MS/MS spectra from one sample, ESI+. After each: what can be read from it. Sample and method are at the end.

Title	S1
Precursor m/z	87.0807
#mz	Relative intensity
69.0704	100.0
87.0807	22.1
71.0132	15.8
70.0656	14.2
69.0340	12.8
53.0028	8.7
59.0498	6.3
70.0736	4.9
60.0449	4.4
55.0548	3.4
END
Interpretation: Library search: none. No confident formula. Neutral losses: H2O to 69.0704. Small ions: 69.0704 C5H9+. Observed at 7.9 min. Collision energy 30.

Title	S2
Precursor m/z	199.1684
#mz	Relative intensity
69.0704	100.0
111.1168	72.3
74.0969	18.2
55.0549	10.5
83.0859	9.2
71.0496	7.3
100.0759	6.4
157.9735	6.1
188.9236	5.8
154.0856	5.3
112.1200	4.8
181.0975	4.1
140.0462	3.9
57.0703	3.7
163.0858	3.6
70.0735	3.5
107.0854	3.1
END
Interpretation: Likely formula C12H22O2 ([M+H]+, ion C12H23O2+). Confidence 0.88. Observed at 8.0 min. Collision energy 30.
Peaks:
  111.1168 C8H15+
  83.0859 C6H11+
  71.0496 C4H7O+
  69.0704 C5H9+
  55.0549 C4H7+

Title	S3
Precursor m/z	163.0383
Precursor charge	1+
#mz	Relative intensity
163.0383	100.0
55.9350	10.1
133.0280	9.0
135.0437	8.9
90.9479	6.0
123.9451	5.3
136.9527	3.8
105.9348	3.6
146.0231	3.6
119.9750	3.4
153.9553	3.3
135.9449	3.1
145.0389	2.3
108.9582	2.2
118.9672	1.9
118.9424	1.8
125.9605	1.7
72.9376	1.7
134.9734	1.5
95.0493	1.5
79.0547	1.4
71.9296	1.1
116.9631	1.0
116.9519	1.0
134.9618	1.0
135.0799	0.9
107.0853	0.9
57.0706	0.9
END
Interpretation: Ion formula C9H7O3+; adduct and structure open. Observed at 8.0 min. Collision energy 30.

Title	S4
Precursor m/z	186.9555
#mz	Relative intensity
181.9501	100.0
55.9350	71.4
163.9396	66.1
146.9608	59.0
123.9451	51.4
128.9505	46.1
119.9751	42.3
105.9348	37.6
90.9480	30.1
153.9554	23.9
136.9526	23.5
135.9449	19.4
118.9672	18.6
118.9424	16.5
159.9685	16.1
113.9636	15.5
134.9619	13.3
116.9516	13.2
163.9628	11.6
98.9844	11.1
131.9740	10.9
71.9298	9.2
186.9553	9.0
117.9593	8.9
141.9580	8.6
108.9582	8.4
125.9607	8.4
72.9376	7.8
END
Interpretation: Likely inorganic or metal-containing ion. Confidence 0.80. Observed at 8.0 min. Collision energy 30.

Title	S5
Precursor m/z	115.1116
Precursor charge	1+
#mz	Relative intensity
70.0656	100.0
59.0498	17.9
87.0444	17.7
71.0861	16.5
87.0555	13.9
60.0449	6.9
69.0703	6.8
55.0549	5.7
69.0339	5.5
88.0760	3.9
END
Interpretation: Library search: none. No confident formula. Neutral losses: C4H8 to 59.0498. Small ions: 71.0861 C5H11+, 70.0656 C4H8N+, 69.0703 C5H9+. Commonly read as 70.0656 (proline immonium), though other structures fit. Observed at 8.0 min. Collision energy 30.

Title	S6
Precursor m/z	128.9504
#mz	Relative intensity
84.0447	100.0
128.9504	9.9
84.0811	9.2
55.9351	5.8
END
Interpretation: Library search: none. No confident formula. Observed at 8.0 min. Collision energy 30.

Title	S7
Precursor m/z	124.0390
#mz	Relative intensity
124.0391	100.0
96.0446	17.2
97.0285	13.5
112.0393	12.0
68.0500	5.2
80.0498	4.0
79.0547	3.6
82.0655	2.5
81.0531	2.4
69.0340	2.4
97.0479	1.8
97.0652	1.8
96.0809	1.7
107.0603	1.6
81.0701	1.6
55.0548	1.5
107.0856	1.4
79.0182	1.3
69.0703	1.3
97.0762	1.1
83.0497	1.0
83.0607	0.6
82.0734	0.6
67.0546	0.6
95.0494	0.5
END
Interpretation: Ion formula probably C6H6NO2+. Confidence 0.61. Observed at 8.0 min. Collision energy 30.
Peaks:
  124.0391 precursor
  97.0285 C5H5O2+
  96.0446 C5H6NO+
  80.0498 C5H6N+
  79.0182 C5H3O+
  69.0340 C4H5O+
  68.0500 C4H6N+

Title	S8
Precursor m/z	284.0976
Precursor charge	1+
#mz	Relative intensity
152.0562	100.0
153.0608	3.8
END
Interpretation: [M+H]+ of C10H13N5O5; a weak lead is Guanosine, Nc1nc2c(ncn2C2OC(CO)C(O)C2O)c(=O)[nH]1 or something close to it. Class: Purine nucleosides. Confidence 0.51. Observed at 8.0 min. Collision energy 30.
Candidates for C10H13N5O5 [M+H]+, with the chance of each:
  12% Guanosine, Nc1nc2c(ncn2C2OC(CO)C(O)C2O)c(=O)[nH]1
  5% Nc1c2ncn(C3OC(CO)C(O)C3O)c2nc[n+]1[O-]
  3% Crotonoside, Nc1nc(O)nc2c1ncn2C1OC(CO)C(O)C1O
  80% something else
Peaks:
  152.0562 C5H6N5O+

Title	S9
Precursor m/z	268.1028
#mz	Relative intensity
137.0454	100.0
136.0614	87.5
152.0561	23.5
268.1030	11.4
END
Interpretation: Likely Adenosine, Nc1ncnc2c1ncn2C1OC(CO)C(O)C1O (C10H13N5O4, [M+H]+). Confidence 0.86. Observed at 8.0 min. Collision energy 30.
Candidates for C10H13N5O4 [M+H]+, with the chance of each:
  86% Adenosine, Nc1ncnc2c1ncn2C1OC(CO)C(O)C1O
  14% something else
Peaks:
  268.1030 precursor
  152.0561 C5H6N5O+
  137.0454 C5H5N4O+
  136.0614 C5H6N5+ protonated adenine

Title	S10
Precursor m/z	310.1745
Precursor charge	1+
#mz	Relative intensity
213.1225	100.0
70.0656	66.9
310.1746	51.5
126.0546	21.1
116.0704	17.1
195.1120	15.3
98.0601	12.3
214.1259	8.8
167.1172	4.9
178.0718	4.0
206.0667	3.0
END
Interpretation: Likely Pro-Pro-Pro, O=C(O)C1CCCN1C(=O)C1CCCN1C(=O)C1CCCN1 or a close isomer (C15H23N3O4, [M+H]+). Confidence 0.78. Observed at 8.0 min. Collision energy 30.
Candidates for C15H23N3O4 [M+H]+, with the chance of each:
  78% Pro-Pro-Pro, O=C(O)C1CCCN1C(=O)C1CCCN1C(=O)C1CCCN1
  22% something else
Peaks:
  310.1746 precursor
  213.1225 C10H17N2O3+
  195.1120 C10H15N2O2+
  167.1172 C9H15N2O+
  126.0546 C6H8NO2+
  116.0704 C5H10NO2+
  98.0601 C5H8NO+
  70.0656 C4H8N+

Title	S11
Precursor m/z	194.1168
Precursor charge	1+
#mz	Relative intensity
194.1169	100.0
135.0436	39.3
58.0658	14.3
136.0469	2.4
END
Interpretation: [M]+ of C11H16NO2; a weak lead is (4-carboxyphenyl)methyl-trimethylazanium, C[N+](C)(C)Cc1ccc(C(=O)O)cc1 or something close to it. Confidence 0.52. Observed at 8.0 min. Collision energy 30.
Candidates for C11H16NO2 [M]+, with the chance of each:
  48% (4-carboxyphenyl)methyl-trimethylazanium, C[N+](C)(C)Cc1ccc(C(=O)O)cc1
  6% (3-carboxyphenyl)methyl-trimethylazanium, C[N+](C)(C)Cc1cccc(C(=O)O)c1
  46% something else
Peaks:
  194.1169 precursor
  135.0436 C8H7O2+
  58.0658 C3H8N+

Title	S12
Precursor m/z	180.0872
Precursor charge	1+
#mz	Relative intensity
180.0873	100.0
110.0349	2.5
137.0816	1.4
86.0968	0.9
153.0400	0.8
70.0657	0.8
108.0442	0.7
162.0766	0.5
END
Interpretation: Likely formula C7H9N5O ([M+H]+, ion C7H10N5O+). Confidence 0.88. Observed at 8.0 min. Collision energy 30.
Candidates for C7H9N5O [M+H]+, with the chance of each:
  22% CN(C)c1nc2nc[nH]c2c(=O)[nH]1
  78% something else
Peaks:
  180.0873 precursor
  162.0766 C7H8N5+
  137.0816 C6H9N4+
  110.0349 C4H4N3O+
  70.0657 C4H8N+

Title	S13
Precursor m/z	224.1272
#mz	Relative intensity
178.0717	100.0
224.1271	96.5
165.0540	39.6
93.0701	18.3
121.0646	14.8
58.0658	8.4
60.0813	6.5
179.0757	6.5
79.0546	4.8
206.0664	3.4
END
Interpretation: Ion formula C12H18NO3+; adduct and structure open. A better scan would help confirm this. Observed at 8.0 min. Collision energy 30.

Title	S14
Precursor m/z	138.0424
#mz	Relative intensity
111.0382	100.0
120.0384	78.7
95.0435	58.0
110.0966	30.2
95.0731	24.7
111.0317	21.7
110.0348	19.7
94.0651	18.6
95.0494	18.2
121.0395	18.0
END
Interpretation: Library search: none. No confident formula. Small ions: 110.0348 C4H4N3O+. The spectrum may be mixed. Observed at 8.1 min. Collision energy 30.

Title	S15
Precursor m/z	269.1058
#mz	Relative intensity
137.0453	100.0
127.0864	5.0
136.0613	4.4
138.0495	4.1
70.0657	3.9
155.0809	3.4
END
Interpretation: Likely Adenosine, Nc1ncnc2c1ncn2C1OC(CO)C(O)C1O (C10H13N5O4, [M+H]+). Class: Purine nucleosides. The selected precursor is its M+1 isotope peak. Confidence 0.79. The spectrum may be mixed. Observed at 8.1 min. Collision energy 30.

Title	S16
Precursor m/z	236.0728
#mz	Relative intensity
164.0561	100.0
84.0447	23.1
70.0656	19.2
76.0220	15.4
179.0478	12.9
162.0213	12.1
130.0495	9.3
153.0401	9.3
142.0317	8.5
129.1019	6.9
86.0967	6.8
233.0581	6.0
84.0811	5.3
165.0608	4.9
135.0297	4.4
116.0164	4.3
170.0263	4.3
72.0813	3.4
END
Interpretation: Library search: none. No confident formula. Small ions: 84.0811 C5H10N+, 84.0447 C4H6NO+, 70.0656 C4H8N+. Commonly read as 84.0447 (glutamate or glutamine fragment), 70.0656 (proline immonium), though other structures fit. Observed at 8.1 min. Collision energy 30.

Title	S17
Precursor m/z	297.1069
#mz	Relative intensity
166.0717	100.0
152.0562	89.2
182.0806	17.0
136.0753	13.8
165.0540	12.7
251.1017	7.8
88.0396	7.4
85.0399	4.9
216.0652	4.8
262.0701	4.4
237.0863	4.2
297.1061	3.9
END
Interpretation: [M+H]+ of C13H16N2O6; a weak lead is Aspartyltyrosine, NC(CC(=O)O)C(=O)NC(Cc1ccc(O)cc1)C(=O)O or something close to it. Confidence 0.67. Observed at 8.1 min. Collision energy 30.
Candidates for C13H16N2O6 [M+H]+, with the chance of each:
  67% Aspartyltyrosine, NC(CC(=O)O)C(=O)NC(Cc1ccc(O)cc1)C(=O)O
  33% something else
Peaks:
  297.1061 precursor
  262.0701 C13H12NO5+
  251.1017 C12H15N2O4+
  237.0863 C11H13N2O4+
  216.0652 C12H10NO3+
  182.0806 C9H12NO3+
  166.0717 C5H12NO5+
  165.0540 C9H9O3+
  152.0562 C4H10NO5+
  136.0753 C8H10NO+
  88.0396 C3H6NO2+
  85.0399 C3H5N2O+

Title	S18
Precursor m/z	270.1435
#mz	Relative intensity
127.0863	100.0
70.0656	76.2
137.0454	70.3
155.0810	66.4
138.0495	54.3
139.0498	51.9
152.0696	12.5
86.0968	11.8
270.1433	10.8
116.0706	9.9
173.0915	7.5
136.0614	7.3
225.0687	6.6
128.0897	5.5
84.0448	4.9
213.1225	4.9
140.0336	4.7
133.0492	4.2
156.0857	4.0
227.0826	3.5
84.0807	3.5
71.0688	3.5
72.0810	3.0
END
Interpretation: [M+H]+ of C12H19N3O4; a weak lead is Gly-Pro-Pro, NCC(=O)N1CCCC1C(=O)N1CCCC1C(=O)O or something close to it. Confidence 0.69. The spectrum may be mixed. Observed at 8.1 min. Collision energy 30.
Candidates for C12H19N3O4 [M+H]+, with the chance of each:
  69% Gly-Pro-Pro, NCC(=O)N1CCCC1C(=O)N1CCCC1C(=O)O
  31% something else
Peaks:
  270.1433 precursor
  213.1225 C10H17N2O3+
  173.0915 C7H13N2O3+
  155.0810 C7H11N2O2+
  152.0696 C8H10NO2+
  140.0336 C6H6NO3+
  139.0498 C6H7N2O2+
  133.0492 C5H9O4+
  127.0863 C6H11N2O+
  116.0706 C5H10NO2+
  86.0968 C5H12N+
  84.0448 C4H6NO+
  70.0656 C4H8N+

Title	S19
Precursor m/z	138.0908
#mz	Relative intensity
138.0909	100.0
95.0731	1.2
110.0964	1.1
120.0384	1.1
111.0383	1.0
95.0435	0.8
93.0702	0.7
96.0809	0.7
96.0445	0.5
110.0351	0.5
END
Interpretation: Ion formula probably C8H12NO+. Confidence 0.84. The spectrum may be mixed. Observed at 8.1 min. Collision energy 30.
Peaks:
  138.0909 precursor
  110.0964 C7H12N+
  96.0809 C6H10N+
  96.0445 C5H6NO+
  93.0702 C7H9+

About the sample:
Source: Homo sapiens
This injection: treatment: nicotinamide 10 mM for 6 h, then pyruvate deprivation; time: 72 h pyruvate deprivation; material: colorectal cancer cells; method: positive mode, HSS T3 reversed phase; strain: RKO; genotype: wild-type
Project: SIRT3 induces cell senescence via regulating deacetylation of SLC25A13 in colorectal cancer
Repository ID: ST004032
